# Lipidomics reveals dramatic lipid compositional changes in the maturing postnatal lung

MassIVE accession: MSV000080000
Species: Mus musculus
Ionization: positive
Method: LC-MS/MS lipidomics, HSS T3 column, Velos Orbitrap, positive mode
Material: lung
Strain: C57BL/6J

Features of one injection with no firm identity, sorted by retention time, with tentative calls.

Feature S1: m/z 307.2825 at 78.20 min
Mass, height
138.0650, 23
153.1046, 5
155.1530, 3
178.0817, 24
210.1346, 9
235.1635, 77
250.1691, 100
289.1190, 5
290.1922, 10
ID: Composition C18H35N4+; not identified further. This scan alone may not settle the call. Much of the strong signal is not assigned to this ion.

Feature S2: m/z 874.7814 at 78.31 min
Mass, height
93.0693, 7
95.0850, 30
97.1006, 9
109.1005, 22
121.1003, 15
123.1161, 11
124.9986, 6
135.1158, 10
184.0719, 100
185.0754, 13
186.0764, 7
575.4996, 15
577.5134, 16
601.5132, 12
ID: Small ions: 135.1158 C10H15+, 123.1161 C9H15+, 121.1003 C9H13+, 109.1005 C8H13+, 97.1006 C7H13+, 95.0850 C7H11+, 93.0693 C7H9+. No confident formula. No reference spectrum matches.

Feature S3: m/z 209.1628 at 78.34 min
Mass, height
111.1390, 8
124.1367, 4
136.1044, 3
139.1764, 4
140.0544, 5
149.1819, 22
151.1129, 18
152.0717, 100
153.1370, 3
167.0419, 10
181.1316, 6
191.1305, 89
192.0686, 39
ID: Composition C12H21N2O+; not identified further. This scan alone may not settle the call. Much of the strong signal is not assigned to this ion.

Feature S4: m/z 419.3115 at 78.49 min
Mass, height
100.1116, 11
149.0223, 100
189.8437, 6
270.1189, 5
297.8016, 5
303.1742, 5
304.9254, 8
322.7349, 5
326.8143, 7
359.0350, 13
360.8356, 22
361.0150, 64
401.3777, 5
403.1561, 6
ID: Ion formula probably C26H43O4+.

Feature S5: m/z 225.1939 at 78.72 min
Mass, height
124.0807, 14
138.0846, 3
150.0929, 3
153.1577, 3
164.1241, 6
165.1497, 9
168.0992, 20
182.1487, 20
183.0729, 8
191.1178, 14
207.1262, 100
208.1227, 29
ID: Composition C13H25N2O+; not identified further. This scan alone may not settle the call. Much of the strong signal is not assigned to this ion.

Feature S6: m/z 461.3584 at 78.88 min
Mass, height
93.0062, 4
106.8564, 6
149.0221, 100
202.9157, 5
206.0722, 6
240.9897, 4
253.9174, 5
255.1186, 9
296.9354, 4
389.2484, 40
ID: Likely formula C29H48O4 ([M+H]+, ion C29H49O4+). Class: Benzene and substituted derivatives.
Fragment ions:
- m/z 149.0221 C8H5O3+
Candidates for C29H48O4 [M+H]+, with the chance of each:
- 1-O-decyl 2-O-undecyl benzene-1,2-dicarboxylate, CCCCCCCCCCCOC(=O)c1ccccc1C(=O)OCCCCCCCCCC 0.20
- 2-henicosoxycarbonylbenzoic acid, CCCCCCCCCCCCCCCCCCCCCOC(=O)c1ccccc1C(=O)O 0.07
- not listed 0.73

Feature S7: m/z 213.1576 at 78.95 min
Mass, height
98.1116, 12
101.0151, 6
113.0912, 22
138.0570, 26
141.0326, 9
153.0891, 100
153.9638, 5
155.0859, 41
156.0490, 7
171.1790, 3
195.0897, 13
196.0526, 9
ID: Ion formula probably C11H21N2O2+. Much of the strong signal is not assigned to this ion.

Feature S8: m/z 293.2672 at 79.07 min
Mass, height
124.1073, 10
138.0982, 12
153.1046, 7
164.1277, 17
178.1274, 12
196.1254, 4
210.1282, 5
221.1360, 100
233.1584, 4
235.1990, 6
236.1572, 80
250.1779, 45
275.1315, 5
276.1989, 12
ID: Composition C17H33N4+; not identified further. This scan alone may not settle the call. Much of the strong signal is not assigned to this ion.

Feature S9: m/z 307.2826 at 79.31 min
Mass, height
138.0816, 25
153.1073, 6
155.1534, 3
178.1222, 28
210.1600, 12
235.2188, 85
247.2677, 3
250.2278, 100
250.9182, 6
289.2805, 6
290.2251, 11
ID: Composition C18H35N4+; not identified further. This scan alone may not settle the call.

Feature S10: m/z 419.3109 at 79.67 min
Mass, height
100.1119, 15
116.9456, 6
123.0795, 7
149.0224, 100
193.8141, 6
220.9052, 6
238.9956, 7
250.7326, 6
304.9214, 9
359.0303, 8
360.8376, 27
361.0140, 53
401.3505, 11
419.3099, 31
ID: [M+H]+ of C26H42O4; a weak lead is Diisononyl phthalate, CC(C)CCCCCCOC(=O)c1ccccc1C(=O)OCCCCCCC(C)C or something close to it.

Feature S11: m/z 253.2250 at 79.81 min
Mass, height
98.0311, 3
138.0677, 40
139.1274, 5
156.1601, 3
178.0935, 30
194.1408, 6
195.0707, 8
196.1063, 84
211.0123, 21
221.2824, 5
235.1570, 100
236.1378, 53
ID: Composition C15H29N2O+; not identified further. This scan alone may not settle the call. Much of the strong signal is not assigned to this ion.

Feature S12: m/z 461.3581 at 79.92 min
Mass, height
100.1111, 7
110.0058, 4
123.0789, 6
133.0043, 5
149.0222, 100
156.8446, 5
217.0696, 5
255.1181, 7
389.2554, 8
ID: Likely formula C29H48O4 ([M+H]+, ion C29H49O4+). Class: Benzene and substituted derivatives.
Fragment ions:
- m/z 123.0789 C8H11O+
- m/z 149.0222 C8H5O3+
Candidates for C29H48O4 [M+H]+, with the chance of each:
- 1-O-decyl 2-O-undecyl benzene-1,2-dicarboxylate, CCCCCCCCCCCOC(=O)c1ccccc1C(=O)OCCCCCCCCCC 0.16
- 2-henicosoxycarbonylbenzoic acid, CCCCCCCCCCCCCCCCCCCCCOC(=O)c1ccccc1C(=O)O 0.10
- 2-O-heptan-2-yl 1-O-tetradecyl benzene-1,2-dicarboxylate, CCCCCCCCCCCCCCOC(=O)c1ccccc1C(=O)OC(C)CCCCC 0.03
- not listed 0.71

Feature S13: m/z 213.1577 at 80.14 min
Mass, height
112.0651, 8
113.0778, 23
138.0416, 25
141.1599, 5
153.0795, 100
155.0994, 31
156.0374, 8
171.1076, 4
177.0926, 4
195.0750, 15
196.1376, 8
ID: Composition C11H21N2O2+; not identified further. This scan alone may not settle the call.

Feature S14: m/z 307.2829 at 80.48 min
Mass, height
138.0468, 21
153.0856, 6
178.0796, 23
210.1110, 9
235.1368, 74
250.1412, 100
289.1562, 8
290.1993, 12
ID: Composition C18H35N4+; not identified further. This scan alone may not settle the call. Much of the strong signal is not assigned to this ion.

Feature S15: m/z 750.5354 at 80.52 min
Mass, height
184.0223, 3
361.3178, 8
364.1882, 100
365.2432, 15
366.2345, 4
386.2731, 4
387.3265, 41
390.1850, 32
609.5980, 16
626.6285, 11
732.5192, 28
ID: Composition C43H77NO7P+; not identified further. This scan alone may not settle the call.
